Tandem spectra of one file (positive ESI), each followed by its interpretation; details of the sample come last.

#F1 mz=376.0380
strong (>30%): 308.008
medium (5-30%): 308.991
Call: [M+H]+ of C15H16Cl3N3O2; best candidate, uncertain: Prochloraz, CCCN(CCOc1c(Cl)cc(Cl)cc1Cl)C(=O)n1ccnc1. Much of the strong signal is not assigned to this ion. Eluted at 4.6 min. Energy setting: 35.

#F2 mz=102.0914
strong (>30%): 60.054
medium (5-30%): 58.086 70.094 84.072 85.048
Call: Composition C5H12NO+; not identified further. A better scan would help confirm this. Much of the strong signal is not assigned to this ion. The spectrum may be mixed. Eluted at 3.8 min. Energy setting: 35.

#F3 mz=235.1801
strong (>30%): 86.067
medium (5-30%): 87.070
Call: Tentative composition C14H23N2O+. Much of the strong signal is not assigned to this ion. Eluted at 4.5 min. Energy setting: 35.

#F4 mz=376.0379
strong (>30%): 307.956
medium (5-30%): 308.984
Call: Tentative composition C15H17Cl3N3O2+. A better scan would help confirm this. Much of the strong signal is not assigned to this ion. Eluted at 3.9 min. Energy setting: 35.

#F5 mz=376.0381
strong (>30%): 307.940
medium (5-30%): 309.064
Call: Tentative composition C15H17Cl3N3O2+. A better scan would help confirm this. Much of the strong signal is not assigned to this ion. Eluted at 3.9 min. Energy setting: 35.

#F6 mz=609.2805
strong (>30%): 397.208 448.266
medium (5-30%): 195.111 [C10H15N2O2+] 236.138 365.260 [C24H33N2O+] 368.151 [C21H22NO5+] 395.215 398.240 436.207 449.214 577.252 [C32H37N2O8+] 578.257
weak (<5%): 174.123 336.135 348.119 366.331 437.180 592.225
Call: [M+H]+ of C33H40N2O9; best candidate, uncertain: Reserpine, COC(=O)C1C2CC3c4[nH]c5cc(OC)ccc5c4CCN3CC2CC(OC(=O)c2cc(OC)c(OC)c(OC)c2)C1OC. Likely class: Corynanthean-type alkaloids. Eluted at 3.5 min. Energy setting: 35.
Chance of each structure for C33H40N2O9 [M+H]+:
- 56% Reserpine, COC(=O)C1C2CC3c4[nH]c5cc(OC)ccc5c4CCN3CC2CC(OC(=O)c2cc(OC)c(OC)c(OC)c2)C1OC
- 6% Methoserpidine, COC(=O)C1C2CC3c4[nH]c5ccc(OC)cc5c4CCN3CC2CC(OC(=O)c2cc(OC)c(OC)c(OC)c2)C1OC
- 38% other

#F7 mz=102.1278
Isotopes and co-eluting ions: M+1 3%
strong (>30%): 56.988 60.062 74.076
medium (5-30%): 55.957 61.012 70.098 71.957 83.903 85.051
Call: Tentative composition C6H16N+. Much of the strong signal is not assigned to this ion. Eluted at 4.0 min. Energy setting: 35.

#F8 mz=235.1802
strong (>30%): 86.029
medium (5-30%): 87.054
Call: Tentative composition C14H23N2O+. Much of the strong signal is not assigned to this ion. Eluted at 3.8 min. Energy setting: 35.

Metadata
Study organism: Cucurbita maxima
Instrument: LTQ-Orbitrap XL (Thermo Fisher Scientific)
Run details: isolate: KDRI2022_SE67_CM0001; tissue: fruit; treatment: raw; organism: Cucurbita maxima
Data set: LC-MS analysis of boiled squash
